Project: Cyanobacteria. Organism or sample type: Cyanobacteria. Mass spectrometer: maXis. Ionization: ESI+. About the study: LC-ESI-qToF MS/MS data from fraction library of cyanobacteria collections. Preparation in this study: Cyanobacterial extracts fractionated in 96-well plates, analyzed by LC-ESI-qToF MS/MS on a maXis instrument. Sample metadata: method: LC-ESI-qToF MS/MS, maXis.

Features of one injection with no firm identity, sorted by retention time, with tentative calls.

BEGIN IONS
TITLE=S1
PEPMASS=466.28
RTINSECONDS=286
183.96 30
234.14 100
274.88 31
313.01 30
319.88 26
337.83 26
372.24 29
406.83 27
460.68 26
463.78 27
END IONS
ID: Tentative composition C25H40NO7+.

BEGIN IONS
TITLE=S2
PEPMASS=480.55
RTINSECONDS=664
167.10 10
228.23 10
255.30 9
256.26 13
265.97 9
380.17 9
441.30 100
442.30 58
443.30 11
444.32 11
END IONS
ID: Tentative composition C33H70N+.

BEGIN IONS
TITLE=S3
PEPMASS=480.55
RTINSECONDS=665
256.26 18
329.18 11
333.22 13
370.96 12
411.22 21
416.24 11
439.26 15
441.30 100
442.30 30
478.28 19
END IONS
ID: Tentative composition C33H70N+. This scan alone may not settle the call.

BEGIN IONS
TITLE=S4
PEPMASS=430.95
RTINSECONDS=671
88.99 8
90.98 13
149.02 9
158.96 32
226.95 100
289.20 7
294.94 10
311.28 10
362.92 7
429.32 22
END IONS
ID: Likely inorganic or metal-containing ion. This scan alone may not settle the call. Confidence 0.70.

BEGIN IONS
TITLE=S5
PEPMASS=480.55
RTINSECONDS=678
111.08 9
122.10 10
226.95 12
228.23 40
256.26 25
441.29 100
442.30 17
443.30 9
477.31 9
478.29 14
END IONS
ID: Tentative composition C33H70N+. This scan alone may not settle the call.

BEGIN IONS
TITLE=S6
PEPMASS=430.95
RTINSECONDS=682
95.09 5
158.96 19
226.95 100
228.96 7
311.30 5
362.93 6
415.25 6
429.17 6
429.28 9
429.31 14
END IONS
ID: Likely inorganic or metal-containing ion. This scan alone may not settle the call. Confidence 0.53.

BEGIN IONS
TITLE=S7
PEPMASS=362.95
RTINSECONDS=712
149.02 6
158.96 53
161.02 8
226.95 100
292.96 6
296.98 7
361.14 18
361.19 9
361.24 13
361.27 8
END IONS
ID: Likely inorganic or metal-containing ion. Confidence 0.80.

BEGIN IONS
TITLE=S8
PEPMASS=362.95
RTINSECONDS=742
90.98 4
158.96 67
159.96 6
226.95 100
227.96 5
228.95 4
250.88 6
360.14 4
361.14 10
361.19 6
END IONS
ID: Likely inorganic or metal-containing ion. Confidence 0.80.

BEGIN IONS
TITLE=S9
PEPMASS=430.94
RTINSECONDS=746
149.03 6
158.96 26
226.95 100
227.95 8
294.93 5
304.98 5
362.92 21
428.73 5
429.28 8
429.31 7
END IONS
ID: Likely inorganic or metal-containing ion. Confidence 0.80.
